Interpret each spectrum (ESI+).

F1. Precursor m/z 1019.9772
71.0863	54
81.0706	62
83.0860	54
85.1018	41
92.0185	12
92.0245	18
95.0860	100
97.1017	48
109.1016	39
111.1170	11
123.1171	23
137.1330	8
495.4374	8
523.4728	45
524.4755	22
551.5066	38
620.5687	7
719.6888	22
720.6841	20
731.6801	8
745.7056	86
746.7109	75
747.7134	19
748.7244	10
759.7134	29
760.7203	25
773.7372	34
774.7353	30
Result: Ion formula C65H128NO6+; adduct and structure open. The selected precursor is its M+1 isotope peak. Eluted at 20.4 min.

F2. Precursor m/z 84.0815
53.0032	10
53.0391	4
55.0551	100	C4H7+
56.0585	7
58.0468	3
84.0813	23	C5H10N+ precursor
Result: Tentative composition C5H10N+. Eluted at 20.5 min.

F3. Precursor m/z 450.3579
57.0708	3
59.0613	21
60.0816	100
71.0863	7	C5H11+
73.0291	1
85.1019	3
86.1053	2
149.0234	25	C8H5O3+
150.0267	3
167.0338	4	C8H7O4+
279.1588	2
Result: Tentative composition C27H48NO4+. This ion alone may not settle the call. Eluted at 20.5 min.

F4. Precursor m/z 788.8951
57.0708	14	C4H9+
71.0863	11	C5H11+
85.1018	7	C6H13+
86.0971	1
184.0737	6
256.2993	2
284.3313	24
285.3355	1
312.3637	1	C21H46N+
340.3943	1
788.8948	100	C55H114N+ precursor
Result: Tentative composition C55H114N+. Eluted at 20.5 min.
Possible structures for C55H114N [M]+ (probability): methyl(trioctadecyl)azanium, CCCCCCCCCCCCCCCCCC[N+](C)(CCCCCCCCCCCCCCCCCC)CCCCCCCCCCCCCCCCCC 0.17; none of these 0.83

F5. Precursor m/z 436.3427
57.0707	8	C4H9+
71.0863	14	C5H11+
73.0291	6	C3H5O2+
89.0603	8
100.1125	5
116.0139	3
116.9684	5
149.0235	100	C8H5O3+
150.0270	4
167.0339	19	C8H7O4+
181.8645	3
242.1204	5
279.1583	5
376.2588	5
391.3436	14
Result: Ion C26H46NO4+, likely [M+NH4]+ of C26H42O4; structure open. Eluted at 20.6 min.
Possible structures for C26H42O4 [M+NH4]+ (probability): Dinonyl phthalate, CCCCCCCCCOC(=O)c1ccccc1C(=O)OCCCCCCCCC 0.11; Octyl decyl phthalate, CCCCCCCCCCOC(=O)c1ccccc1C(=O)OCCCCCCCC 0.05; 1-O-heptyl 2-O-undecyl benzene-1,2-dicarboxylate, CCCCCCCCCCCOC(=O)c1ccccc1C(=O)OCCCCCCC 0.04; bis(2-ethylheptyl) benzene-1,2-dicarboxylate, CCCCCC(CC)COC(=O)c1ccccc1C(=O)OCC(CC)CCCCC 0.03; none of these 0.77

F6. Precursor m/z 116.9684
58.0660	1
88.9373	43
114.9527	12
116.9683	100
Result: Reads as inorganic or metal-containing ion. Eluted at 20.6 min.

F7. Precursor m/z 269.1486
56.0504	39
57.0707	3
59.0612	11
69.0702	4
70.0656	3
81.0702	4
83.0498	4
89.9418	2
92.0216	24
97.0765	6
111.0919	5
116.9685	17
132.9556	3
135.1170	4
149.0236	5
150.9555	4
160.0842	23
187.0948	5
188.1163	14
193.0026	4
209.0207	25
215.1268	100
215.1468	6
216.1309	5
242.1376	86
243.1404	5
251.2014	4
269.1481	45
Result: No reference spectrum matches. Formula: undetermined. Precursor loses HCN to 242.1376. Low-mass fragments fit 111.0919 C6H11N2+, 97.0765 C5H9N2+. Eluted at 20.6 min.

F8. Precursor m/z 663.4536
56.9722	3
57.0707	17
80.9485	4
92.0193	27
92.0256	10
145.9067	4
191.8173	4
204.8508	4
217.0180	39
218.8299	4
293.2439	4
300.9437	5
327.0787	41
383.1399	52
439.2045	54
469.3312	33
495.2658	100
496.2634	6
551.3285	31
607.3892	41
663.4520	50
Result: Ion formula C42H64O4P+; adduct and structure open. This scan alone may not settle the call. Eluted at 20.6 min.

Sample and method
Species: Homo sapiens
Mass spectrometer: Q-Exactive MS
Study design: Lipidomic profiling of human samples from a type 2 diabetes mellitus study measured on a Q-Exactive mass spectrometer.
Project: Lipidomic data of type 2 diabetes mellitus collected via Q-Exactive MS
Keywords: metabolomics
